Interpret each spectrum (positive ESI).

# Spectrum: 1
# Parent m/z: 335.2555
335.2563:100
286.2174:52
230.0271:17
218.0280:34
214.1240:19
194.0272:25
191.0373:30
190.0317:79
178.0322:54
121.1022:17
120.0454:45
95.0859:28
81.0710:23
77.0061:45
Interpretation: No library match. No formula scored well. By mass alone: 95.0859 C7H11+. Eluted at 1842 s.

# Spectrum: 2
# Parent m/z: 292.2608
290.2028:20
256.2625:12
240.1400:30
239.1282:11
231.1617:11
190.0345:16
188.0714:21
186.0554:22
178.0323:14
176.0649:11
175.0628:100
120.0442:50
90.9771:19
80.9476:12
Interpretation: Composition C17H35NNaO+; not identified further. This ion alone may not settle the call. Much of the strong signal is not assigned to this ion. Eluted at 1809 s.

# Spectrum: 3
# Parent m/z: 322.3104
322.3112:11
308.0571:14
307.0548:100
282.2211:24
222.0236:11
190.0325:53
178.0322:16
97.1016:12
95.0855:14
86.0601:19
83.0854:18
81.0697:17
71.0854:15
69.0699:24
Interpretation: Composition C21H40NO+; not identified further. A better scan would help confirm this. Much of the strong signal is not assigned to this ion. Eluted at 1840 s.

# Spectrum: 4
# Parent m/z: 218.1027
218.1031:11 = precursor
200.1092:9
190.0340:8
178.0318:13
174.0562:8
150.0931:8
137.9231:12
135.9272:7
124.0758:15
122.0941:10
118.0419:7
116.0534:100 = C5H10NS+ loss of C5H10S
97.9917:10
57.0694:9 = C4H9+ loss of C6H11NS2
Interpretation: C10H20NS2+; most likely C10H19NS2 as [M+H]+. No structure assigned. A better scan would help confirm this. Eluted at 1821 s.

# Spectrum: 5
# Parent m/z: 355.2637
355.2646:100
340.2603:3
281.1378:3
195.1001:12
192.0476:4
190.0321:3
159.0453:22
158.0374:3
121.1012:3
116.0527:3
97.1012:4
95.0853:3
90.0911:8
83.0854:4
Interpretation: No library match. No formula scored well. By mass alone: 121.1012 C9H13+, 97.1012 C7H13+, 95.0853 C7H11+, 90.0911 C4H12NO+, 83.0854 C6H11+. Eluted at 1883 s.

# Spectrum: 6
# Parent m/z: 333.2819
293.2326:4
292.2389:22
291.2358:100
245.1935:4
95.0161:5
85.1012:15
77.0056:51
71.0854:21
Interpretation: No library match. Tentative formulas, best first: C19H41O2S+ (score 0.30, explains 70%). Neutral losses: C3H6 to 291.2358. By mass alone: 85.1012 C6H13+, 71.0854 C5H11+. Eluted at 1885 s.

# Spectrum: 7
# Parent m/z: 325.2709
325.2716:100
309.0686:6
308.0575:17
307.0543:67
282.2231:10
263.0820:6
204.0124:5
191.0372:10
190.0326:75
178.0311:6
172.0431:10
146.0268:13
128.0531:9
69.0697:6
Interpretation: Composition C18H38NaO3+; not identified further. This ion alone may not settle the call. Much of the strong signal is not assigned to this ion. Eluted at 1840 s.

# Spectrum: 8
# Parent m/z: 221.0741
204.0143:21
203.1437:13
190.0324:16
178.0317:60 = C9H8NOS+ loss of C2H5N
175.0872:10 = C10H11N2O+ loss of CH2S
155.9752:13
127.9790:12
120.0449:100 = C7H6NO+ loss of C4H7NS
116.0551:9
115.9554:10
95.0860:9 = C7H11+ loss of C4H2N2OS
93.9749:15 = C4NS+ loss of C7H13NO
86.9910:17 = C3H3OS+ loss of C8H10N2
70.9944:9 = C3H3S+ loss of C8H10N2O
Interpretation: Tentative composition C11H13N2OS+. Eluted at 1879 s.
Candidates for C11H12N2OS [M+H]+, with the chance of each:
  2-[4-(1-aminoethenyl)-4,5-dihydro-1,3-thiazol-2-yl]phenol, C=C(N)C1CSC(c2ccccc2O)=N1: 11%
  other: 89%

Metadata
Organism or sample type: Pseudomonas aeruginosa
MS platform: maXis
Preparation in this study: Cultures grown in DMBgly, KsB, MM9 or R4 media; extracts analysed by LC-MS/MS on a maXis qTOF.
Medium: DMBgly
Strain: TUEPA
Dataset: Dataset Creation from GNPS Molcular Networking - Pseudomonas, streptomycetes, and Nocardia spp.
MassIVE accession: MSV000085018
